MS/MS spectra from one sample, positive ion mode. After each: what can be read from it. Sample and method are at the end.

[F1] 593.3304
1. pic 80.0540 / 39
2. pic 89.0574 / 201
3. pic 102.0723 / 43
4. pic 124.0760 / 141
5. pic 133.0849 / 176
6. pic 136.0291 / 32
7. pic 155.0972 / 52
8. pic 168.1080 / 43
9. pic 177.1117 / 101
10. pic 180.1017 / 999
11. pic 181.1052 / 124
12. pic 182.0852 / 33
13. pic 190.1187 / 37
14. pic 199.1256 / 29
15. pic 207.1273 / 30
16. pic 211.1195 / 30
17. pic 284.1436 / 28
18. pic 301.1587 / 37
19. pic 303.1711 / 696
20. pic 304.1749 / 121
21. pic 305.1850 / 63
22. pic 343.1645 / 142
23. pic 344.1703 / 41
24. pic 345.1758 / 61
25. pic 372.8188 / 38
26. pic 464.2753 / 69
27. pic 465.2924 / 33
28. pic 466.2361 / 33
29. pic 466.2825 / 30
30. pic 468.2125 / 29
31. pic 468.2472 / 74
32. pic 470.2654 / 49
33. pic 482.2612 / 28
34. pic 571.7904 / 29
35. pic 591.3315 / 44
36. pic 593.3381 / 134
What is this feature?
[M+H]+ of C33H44N4O6; best candidate, uncertain: Urobilinogen, CCC1=C(C)C(Cc2[nH]c(Cc3[nH]c(CC4NC(=O)C(C)=C4CC)c(C)c3CCC(=O)O)c(CCC(=O)O)c2C)NC1=O. Class: Tetrapyrroles and derivatives. RT 4.9 min.
Peaks:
  m/z 468.2472 C26H34N3O5+ loss of C7H11NO
  m/z 345.1758 C14H25N4O6+
  m/z 343.1645 C19H23N2O4+
  m/z 305.1850 C17H25N2O3+
  m/z 303.1711 C17H23N2O3+
  m/z 180.1017 C10H14NO2+
  m/z 124.0760 C7H10NO+
Possible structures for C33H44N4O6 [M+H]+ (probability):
  0.56 Urobilinogen, CCC1=C(C)C(Cc2[nH]c(Cc3[nH]c(CC4NC(=O)C(C)=C4CC)c(C)c3CCC(=O)O)c(CCC(=O)O)c2C)NC1=O
  0.08 CCC1=C(C)C(Cc2[nH]c(Cc3[nH]c(CC4NC(=O)C(CC)=C4C)c(C)c3CCC(=O)O)c(CCC(=O)O)c2C)NC1=O
  0.36 something else

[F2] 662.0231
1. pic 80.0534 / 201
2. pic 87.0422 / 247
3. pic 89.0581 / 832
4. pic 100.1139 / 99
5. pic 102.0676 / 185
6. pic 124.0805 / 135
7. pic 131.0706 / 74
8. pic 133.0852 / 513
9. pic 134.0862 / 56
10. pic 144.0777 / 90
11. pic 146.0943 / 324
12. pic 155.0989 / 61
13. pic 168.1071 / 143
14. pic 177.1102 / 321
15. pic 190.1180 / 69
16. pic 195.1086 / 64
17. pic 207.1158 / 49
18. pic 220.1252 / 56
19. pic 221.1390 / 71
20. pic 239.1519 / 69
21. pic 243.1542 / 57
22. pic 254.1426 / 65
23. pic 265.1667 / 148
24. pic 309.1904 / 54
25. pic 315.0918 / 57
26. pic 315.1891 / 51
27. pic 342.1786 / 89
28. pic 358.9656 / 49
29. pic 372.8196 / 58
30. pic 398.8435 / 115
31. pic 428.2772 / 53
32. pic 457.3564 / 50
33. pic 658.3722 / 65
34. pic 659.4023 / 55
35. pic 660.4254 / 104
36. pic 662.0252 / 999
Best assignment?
By mass alone: 131.0706 C6H11O3+. Formula: undetermined. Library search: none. RT 4.9 min.

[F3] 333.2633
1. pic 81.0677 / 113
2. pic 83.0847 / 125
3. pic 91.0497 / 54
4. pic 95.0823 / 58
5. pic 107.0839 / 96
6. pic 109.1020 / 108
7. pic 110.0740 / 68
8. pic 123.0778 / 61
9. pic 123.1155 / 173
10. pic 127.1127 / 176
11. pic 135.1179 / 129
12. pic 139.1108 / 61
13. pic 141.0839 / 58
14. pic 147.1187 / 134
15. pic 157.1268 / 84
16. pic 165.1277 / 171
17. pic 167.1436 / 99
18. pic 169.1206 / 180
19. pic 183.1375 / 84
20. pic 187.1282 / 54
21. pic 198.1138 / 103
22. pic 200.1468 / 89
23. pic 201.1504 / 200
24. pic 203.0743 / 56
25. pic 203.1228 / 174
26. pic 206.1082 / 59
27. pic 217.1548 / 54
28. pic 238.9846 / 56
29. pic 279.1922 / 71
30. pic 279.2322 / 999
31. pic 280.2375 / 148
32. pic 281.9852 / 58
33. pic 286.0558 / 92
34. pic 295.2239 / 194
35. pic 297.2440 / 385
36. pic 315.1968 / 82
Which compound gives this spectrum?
Composition C18H37O5+; not identified further. A better scan would help confirm this. RT 4.9 min.

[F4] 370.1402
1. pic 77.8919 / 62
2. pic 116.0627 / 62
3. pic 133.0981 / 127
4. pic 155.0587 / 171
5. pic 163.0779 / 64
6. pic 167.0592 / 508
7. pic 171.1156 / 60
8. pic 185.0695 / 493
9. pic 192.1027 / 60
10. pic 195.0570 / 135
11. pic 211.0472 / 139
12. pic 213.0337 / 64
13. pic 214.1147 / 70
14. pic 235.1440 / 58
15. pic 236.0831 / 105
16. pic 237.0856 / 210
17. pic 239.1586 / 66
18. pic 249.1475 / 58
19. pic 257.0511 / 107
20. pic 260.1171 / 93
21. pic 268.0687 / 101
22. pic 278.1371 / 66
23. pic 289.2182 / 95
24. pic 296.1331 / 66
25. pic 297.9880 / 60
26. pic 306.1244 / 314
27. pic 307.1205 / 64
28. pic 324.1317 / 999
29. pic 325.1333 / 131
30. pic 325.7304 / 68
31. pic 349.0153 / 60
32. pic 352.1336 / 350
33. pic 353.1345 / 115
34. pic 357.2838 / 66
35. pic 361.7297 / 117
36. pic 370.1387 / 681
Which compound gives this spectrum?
Ion formula probably C19H20N3O5+. RT 4.8 min.
Peaks:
  m/z 370.1387 C19H20N3O5+ precursor
  m/z 324.1317 C18H18N3O3+ loss of CH2O2
  m/z 306.1244 C18H16N3O2+ loss of CH2O2 + H2O
  m/z 260.1171 C17H14N3+ loss of C2H6O5
  m/z 237.0856 C11H13N2O4+ loss of C8H7NO
  m/z 236.0831 C16H12O2+•
  m/z 211.0472 C9H9NO5+•
  m/z 185.0695 C11H9N2O+ loss of C8H11NO4
  m/z 171.1156 C13H15+ loss of C6H5N3O5
  m/z 167.0592 C11H7N2+

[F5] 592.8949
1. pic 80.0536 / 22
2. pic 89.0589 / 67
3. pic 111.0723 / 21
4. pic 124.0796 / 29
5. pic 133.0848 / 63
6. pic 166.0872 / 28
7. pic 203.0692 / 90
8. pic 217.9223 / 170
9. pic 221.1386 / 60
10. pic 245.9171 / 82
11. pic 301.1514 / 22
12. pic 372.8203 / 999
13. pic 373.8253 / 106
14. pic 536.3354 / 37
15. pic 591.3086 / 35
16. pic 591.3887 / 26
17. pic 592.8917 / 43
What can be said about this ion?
Likely inorganic or metal-containing ion. RT 4.8 min.

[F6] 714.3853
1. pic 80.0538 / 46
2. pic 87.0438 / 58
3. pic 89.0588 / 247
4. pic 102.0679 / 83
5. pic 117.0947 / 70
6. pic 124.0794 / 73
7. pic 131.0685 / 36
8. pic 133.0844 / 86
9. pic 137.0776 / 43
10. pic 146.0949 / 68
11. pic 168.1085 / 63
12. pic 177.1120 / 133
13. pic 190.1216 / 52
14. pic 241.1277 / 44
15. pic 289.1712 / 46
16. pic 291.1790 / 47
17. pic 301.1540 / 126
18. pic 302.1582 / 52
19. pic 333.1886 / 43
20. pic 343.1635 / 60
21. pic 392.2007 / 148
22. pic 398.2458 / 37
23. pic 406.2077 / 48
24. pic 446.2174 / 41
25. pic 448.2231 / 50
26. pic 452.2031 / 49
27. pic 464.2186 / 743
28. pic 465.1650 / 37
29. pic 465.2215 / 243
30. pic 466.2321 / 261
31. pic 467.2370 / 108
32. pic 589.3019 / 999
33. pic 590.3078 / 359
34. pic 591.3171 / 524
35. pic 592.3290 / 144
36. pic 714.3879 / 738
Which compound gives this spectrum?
By mass alone: 89.0588 C4H9O2+, 87.0438 C4H7O2+. Commonly read as 89.0588 (polyethylene glycol unit), though other structures fit. Formula: undetermined. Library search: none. RT 4.8 min.

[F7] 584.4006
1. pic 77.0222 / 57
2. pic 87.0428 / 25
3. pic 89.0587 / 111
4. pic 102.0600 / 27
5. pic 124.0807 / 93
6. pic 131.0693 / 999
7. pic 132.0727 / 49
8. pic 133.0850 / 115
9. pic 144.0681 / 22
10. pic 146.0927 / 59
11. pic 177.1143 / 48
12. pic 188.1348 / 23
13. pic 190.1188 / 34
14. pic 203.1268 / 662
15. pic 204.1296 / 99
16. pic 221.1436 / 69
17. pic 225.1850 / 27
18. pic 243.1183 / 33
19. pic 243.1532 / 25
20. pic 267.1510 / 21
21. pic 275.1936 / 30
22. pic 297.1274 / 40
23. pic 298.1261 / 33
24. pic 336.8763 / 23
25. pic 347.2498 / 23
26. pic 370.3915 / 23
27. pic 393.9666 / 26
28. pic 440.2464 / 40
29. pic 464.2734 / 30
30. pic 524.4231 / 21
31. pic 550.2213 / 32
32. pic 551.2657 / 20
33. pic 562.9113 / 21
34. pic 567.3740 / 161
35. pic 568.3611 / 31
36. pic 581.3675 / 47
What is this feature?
Precursor loses NH3 to 567.3740. By mass alone: 89.0587 C4H9O2+, 77.0222 C2H5O3+. Formula: undetermined. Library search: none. RT 4.9 min.

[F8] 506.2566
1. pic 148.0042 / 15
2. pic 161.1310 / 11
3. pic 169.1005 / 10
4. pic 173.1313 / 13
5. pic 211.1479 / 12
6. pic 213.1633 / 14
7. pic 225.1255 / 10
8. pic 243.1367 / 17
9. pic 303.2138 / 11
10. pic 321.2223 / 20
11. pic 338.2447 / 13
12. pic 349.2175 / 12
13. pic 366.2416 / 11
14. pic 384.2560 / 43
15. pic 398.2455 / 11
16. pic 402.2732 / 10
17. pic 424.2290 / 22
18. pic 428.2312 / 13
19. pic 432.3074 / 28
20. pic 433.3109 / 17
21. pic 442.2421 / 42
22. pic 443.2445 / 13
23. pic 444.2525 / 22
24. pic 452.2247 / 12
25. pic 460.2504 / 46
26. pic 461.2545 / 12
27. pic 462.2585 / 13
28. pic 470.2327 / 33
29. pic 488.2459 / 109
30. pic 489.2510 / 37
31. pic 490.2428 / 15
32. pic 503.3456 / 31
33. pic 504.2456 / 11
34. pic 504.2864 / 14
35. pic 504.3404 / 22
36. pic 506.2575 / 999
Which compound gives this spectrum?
Precursor loses H2O to 488.2459, 2 H2O to 470.2327, CH2O2 to 460.2504, CH2O2 + H2O to 442.2421. By mass alone: 169.1005 C13H13+. Formula candidates: C27H40NO6S+ 0.44. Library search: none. RT 4.9 min.

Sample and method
Source: Homo sapiens
Acquired on: maXis impact HD
Study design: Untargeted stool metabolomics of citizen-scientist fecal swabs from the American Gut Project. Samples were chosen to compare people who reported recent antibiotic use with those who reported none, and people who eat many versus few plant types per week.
Sample metadata: material: stool (fecal swab); method: reverse-phase C18 LC-MS, maXis Impact HD qTOF; extract: 90% ethanol-water
Dataset: American Gut Phase 1 - Metabolomics
Repository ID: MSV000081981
